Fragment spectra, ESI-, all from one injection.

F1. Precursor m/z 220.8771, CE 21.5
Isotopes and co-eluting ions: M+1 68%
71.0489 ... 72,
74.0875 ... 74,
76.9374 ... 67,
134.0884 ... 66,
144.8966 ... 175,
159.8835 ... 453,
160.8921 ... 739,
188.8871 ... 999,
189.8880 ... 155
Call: Likely inorganic or metal-containing ion. Estimated probability 0.80. Observed at 14.3 min.

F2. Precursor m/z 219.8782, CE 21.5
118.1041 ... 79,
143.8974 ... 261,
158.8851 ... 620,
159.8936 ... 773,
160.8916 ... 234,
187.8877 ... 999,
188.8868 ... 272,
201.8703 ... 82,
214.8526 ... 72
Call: Likely inorganic or metal-containing ion. Estimated probability 0.80. Observed at 14.3 min.

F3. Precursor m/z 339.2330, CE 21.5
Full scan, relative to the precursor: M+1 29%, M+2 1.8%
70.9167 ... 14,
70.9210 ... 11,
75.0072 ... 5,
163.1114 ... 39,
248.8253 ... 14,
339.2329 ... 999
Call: Ion formula C23H31O2-; adduct and structure open. This scan alone may not settle the call. Observed at 14.4 min.

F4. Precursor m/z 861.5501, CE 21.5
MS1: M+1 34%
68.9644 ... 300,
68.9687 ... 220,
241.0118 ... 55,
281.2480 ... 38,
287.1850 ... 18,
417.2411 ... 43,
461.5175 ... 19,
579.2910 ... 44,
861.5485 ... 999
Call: Best ion formula, uncertain: C45H82O13P-. Observed at 14.4 min.

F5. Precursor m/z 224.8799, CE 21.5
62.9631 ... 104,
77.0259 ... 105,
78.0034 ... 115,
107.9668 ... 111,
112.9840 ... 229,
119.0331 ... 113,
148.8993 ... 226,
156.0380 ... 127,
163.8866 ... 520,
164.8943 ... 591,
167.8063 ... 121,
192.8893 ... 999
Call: Likely inorganic or metal-containing ion. Estimated probability 0.80. The spectrum may be mixed. Observed at 14.4 min.

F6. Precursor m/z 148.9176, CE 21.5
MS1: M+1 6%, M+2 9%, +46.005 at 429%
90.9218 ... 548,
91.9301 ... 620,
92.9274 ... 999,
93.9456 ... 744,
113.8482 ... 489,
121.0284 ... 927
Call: Likely inorganic or metal-containing ion. Estimated probability 0.80. Observed at 14.4 min.

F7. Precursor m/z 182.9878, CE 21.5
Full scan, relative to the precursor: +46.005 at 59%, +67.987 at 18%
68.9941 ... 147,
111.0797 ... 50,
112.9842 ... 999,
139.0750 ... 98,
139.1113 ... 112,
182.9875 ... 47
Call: Likely inorganic or metal-containing ion. Estimated probability 0.80. Observed at 14.4 min.

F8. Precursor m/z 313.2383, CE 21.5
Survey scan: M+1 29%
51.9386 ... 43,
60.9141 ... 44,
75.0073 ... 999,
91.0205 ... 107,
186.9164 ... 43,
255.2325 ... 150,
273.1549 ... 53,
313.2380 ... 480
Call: Likely formula C18H34O4 ([M-H]-, ion C18H33O4-). Observed at 14.4 min.

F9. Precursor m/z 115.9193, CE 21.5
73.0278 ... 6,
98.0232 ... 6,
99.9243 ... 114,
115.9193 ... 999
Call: Likely inorganic or metal-containing ion. Estimated probability 0.80. Observed at 14.4 min.

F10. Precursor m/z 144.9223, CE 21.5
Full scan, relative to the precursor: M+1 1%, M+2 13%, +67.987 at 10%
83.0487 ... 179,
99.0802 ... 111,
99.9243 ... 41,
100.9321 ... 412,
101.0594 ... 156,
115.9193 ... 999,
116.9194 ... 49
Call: Likely inorganic or metal-containing ion. Estimated probability 0.80. Observed at 14.4 min.

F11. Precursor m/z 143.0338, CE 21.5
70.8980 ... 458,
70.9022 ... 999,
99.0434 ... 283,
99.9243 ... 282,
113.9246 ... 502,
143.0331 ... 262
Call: Likely inorganic or metal-containing ion. This scan alone may not settle the call. Estimated probability 0.78. The spectrum may be mixed. Observed at 14.4 min.

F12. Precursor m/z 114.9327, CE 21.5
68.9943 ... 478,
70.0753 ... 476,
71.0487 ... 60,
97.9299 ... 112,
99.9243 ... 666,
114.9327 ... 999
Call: Likely inorganic or metal-containing ion. This scan alone may not settle the call. Estimated probability 0.78. The spectrum may be mixed. Observed at 14.5 min.

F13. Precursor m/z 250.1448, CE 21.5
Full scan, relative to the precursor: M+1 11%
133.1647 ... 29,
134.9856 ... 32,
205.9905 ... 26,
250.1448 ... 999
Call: Likely inorganic or metal-containing ion. This scan alone may not settle the call. Estimated probability 0.78. Observed at 14.5 min.

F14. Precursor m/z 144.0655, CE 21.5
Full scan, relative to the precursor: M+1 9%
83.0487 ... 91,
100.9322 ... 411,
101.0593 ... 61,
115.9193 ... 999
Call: Likely inorganic or metal-containing ion. Estimated probability 0.80. Observed at 14.5 min.

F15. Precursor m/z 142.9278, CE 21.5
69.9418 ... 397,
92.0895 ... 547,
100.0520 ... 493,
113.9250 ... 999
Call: Likely inorganic or metal-containing ion. This scan alone may not settle the call. Estimated probability 0.78. The spectrum may be mixed. Observed at 14.5 min.

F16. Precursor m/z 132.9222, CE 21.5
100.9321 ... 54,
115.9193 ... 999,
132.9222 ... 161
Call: Likely inorganic or metal-containing ion. This scan alone may not settle the call. Estimated probability 0.78. Observed at 14.5 min.

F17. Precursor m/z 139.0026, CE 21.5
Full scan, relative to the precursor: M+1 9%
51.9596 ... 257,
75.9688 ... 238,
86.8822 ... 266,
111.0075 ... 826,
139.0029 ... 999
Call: Likely inorganic or metal-containing ion. Estimated probability 0.65. Observed at 14.5 min.

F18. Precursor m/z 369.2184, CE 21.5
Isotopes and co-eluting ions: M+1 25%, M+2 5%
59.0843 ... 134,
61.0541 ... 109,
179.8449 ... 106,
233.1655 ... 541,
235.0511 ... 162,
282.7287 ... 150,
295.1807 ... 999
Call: Best ion formula, uncertain: C22H29N2O3-. This scan alone may not settle the call. Estimated probability 0.79. Observed at 14.5 min.
Fragment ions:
- 233.1655: C14H21N2O-
- 295.1807: C19H23N2O- loss of C3H6O2

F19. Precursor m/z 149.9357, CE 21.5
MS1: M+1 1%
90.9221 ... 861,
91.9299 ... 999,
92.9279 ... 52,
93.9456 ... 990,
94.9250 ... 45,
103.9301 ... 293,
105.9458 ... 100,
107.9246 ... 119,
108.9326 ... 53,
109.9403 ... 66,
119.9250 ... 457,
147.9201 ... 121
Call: Likely inorganic or metal-containing ion. Estimated probability 0.80. Observed at 14.5 min.

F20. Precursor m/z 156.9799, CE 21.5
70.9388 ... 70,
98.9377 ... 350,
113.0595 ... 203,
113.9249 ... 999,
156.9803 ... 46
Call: Likely inorganic or metal-containing ion. Estimated probability 0.80. Observed at 14.5 min.

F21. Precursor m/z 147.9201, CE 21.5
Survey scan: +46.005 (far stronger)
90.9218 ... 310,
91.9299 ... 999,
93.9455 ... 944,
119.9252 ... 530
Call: Likely inorganic or metal-containing ion. Estimated probability 0.80. Observed at 14.5 min.

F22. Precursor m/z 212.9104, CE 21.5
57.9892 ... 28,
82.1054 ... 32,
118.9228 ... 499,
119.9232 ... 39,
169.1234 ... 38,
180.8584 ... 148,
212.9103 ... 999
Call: Likely inorganic or metal-containing ion. This scan alone may not settle the call. Estimated probability 0.78. Observed at 14.5 min.

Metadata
Species: Solanum lycopersicum
Acquired on: Thermo Q Exactive Plus Orbitrap
This injection: strain: Moneymaker; material: roots; extract: isopropanol/chloroform/methanol lipid extraction; method: C30 reversed phase, negative mode; treatment: hypoxia (48 h waterlogging); chromatography: Reversed phase; Thermo Accucore C30 (150 x 2.1mm,2.6um)
Dataset: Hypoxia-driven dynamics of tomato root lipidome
